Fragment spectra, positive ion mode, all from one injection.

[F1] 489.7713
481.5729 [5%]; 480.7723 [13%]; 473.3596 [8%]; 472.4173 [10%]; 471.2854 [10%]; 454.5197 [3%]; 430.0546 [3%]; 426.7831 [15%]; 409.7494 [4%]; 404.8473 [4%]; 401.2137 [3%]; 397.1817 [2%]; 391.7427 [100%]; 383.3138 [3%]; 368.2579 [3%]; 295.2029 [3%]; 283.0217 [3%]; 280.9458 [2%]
Reads as inorganic or metal-containing ion. This scan alone may not settle the call. Retention 0.2 min.

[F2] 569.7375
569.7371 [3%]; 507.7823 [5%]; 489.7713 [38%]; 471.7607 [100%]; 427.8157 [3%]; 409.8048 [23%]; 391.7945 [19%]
Reads as inorganic or metal-containing ion. Retention 0.2 min.

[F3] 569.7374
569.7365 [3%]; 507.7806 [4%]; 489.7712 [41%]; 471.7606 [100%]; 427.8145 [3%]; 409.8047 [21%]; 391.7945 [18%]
Reads as inorganic or metal-containing ion. Retention 0.6 min.

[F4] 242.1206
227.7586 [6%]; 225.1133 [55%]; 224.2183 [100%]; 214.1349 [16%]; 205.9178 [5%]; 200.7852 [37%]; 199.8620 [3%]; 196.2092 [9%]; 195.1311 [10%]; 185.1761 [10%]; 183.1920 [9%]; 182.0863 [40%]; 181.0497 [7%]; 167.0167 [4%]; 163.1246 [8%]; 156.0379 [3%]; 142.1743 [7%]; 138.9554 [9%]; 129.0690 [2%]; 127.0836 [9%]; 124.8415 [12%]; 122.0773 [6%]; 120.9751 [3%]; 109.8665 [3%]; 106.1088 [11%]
Ion formula probably C12H20NO2S+. This scan alone may not settle the call. Some main peaks are unassigned, so the spectrum may be mixed. Retention 0.8 min.

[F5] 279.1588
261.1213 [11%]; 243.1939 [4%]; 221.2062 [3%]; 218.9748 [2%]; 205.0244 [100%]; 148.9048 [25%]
Ion formula probably C16H23O4+. This scan alone may not settle the call. Some main peaks are unassigned, so the spectrum may be mixed. Retention 0.9 min.

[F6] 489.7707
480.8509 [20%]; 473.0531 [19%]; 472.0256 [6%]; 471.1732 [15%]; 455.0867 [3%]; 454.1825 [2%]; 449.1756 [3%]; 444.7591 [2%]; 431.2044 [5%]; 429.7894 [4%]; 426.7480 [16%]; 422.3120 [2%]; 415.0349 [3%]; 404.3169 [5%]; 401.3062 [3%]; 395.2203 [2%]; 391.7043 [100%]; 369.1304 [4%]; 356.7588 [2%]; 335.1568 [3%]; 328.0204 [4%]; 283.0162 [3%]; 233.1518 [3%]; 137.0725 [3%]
Reads as inorganic or metal-containing ion. This scan alone may not settle the call. Retention 0.9 min.

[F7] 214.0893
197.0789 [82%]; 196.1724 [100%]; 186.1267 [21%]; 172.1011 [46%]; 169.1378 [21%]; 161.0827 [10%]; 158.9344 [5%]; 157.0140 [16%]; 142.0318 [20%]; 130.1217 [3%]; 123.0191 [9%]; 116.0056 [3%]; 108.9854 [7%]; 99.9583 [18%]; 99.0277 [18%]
Ion formula probably C10H16NO2S+. This scan alone may not settle the call. Some main peaks are unassigned, so the spectrum may be mixed. Retention 1.0 min.

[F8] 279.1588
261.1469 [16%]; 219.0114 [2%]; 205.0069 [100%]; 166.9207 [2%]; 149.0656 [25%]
Ion formula probably C16H23O4+. This scan alone may not settle the call. Some main peaks are unassigned, so the spectrum may be mixed. Retention 1.3 min.

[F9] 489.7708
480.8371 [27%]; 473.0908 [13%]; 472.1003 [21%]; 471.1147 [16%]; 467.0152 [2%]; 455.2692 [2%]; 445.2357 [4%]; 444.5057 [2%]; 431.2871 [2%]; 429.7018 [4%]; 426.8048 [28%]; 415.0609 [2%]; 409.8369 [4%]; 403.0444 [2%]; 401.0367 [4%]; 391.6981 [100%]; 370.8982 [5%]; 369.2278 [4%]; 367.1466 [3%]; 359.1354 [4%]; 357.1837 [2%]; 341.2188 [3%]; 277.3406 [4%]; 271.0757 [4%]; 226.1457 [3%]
Reads as inorganic or metal-containing ion. This scan alone may not settle the call. Retention 1.3 min.

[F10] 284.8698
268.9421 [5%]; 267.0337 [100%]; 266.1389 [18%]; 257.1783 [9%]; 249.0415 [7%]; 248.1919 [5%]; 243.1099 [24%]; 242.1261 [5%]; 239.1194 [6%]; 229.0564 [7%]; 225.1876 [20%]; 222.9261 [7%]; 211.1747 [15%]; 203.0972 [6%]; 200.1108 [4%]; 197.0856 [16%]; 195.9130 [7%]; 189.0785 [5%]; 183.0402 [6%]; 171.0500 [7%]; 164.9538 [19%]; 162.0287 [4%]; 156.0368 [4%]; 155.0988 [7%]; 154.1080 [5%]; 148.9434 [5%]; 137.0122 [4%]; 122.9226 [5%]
Reads as inorganic or metal-containing ion. This scan alone may not settle the call. Retention 1.4 min.

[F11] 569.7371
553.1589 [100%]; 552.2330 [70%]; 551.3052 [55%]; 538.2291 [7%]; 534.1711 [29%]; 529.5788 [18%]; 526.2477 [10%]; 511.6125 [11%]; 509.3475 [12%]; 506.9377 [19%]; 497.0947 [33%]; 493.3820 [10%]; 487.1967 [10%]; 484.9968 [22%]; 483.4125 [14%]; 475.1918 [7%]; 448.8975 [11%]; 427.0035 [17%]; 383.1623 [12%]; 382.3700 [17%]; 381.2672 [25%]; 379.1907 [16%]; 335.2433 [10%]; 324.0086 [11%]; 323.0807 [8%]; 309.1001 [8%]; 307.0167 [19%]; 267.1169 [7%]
Reads as inorganic or metal-containing ion. This scan alone may not settle the call. Retention 1.4 min.

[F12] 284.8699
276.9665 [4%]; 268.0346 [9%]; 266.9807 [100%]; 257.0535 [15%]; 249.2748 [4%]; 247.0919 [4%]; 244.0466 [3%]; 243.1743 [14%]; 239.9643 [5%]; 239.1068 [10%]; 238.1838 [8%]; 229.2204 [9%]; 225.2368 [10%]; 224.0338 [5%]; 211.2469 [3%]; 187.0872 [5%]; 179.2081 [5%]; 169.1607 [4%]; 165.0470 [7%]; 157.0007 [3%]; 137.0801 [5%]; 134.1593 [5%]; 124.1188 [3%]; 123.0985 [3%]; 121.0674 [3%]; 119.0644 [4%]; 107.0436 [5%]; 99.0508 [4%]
Reads as inorganic or metal-containing ion. This scan alone may not settle the call. Retention 1.7 min.

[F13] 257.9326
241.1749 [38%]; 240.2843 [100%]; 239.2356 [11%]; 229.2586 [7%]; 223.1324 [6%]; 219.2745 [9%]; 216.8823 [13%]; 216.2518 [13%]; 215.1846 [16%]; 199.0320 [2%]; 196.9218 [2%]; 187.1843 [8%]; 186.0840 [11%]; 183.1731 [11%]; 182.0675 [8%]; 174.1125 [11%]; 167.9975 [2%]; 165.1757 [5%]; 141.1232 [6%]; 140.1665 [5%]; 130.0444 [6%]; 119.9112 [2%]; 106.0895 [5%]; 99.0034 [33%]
Reads as inorganic or metal-containing ion. This scan alone may not settle the call. Retention 1.8 min.

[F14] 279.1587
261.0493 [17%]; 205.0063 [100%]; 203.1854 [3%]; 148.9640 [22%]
Ion formula probably C16H23O4+. This scan alone may not settle the call. Some main peaks are unassigned, so the spectrum may be mixed. Retention 1.9 min.

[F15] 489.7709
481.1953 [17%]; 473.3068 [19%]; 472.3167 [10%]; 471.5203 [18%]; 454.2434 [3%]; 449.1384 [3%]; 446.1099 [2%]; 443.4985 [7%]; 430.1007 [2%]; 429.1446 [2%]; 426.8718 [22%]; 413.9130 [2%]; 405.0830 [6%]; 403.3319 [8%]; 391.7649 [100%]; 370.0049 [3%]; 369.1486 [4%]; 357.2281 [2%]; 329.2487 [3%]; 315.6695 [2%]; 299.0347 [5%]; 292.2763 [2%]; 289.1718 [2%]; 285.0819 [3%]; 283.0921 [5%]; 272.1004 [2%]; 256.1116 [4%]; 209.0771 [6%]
Reads as inorganic or metal-containing ion. This scan alone may not settle the call. Retention 1.9 min.

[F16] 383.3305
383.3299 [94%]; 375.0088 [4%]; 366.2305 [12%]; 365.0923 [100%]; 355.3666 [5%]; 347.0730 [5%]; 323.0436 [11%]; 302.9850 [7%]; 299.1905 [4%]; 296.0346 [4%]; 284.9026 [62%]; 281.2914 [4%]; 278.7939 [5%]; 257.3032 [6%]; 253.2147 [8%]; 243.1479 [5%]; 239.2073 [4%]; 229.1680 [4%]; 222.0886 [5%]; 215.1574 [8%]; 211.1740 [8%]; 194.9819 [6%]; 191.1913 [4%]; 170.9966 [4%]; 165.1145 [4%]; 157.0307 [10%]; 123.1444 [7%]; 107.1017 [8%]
Ion formula probably C27H43O+. This scan alone may not settle the call. Some main peaks are unassigned, so the spectrum may be mixed. Retention 2.1 min.

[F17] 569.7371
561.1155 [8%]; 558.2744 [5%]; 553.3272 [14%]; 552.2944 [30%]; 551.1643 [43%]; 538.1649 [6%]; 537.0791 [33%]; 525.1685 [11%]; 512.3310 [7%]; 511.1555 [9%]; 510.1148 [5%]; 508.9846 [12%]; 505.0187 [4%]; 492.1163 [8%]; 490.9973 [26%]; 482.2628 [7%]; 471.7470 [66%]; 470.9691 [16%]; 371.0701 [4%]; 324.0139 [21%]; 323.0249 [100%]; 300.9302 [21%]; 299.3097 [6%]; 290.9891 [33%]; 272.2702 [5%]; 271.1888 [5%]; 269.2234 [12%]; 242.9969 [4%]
Reads as inorganic or metal-containing ion. This scan alone may not settle the call. Retention 2.2 min.

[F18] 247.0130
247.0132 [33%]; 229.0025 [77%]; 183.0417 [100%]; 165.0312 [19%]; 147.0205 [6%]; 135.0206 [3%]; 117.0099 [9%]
Ion C5H13O7P2+, likely [M+H]+ of C5H12O7P2; structure open. Retention 2.3 min.

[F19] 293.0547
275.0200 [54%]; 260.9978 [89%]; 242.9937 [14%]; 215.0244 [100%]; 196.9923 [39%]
Reads as inorganic or metal-containing ion. This scan alone may not settle the call. Retention 2.3 min.

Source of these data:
MS platform: LTQ Velos ETD
Study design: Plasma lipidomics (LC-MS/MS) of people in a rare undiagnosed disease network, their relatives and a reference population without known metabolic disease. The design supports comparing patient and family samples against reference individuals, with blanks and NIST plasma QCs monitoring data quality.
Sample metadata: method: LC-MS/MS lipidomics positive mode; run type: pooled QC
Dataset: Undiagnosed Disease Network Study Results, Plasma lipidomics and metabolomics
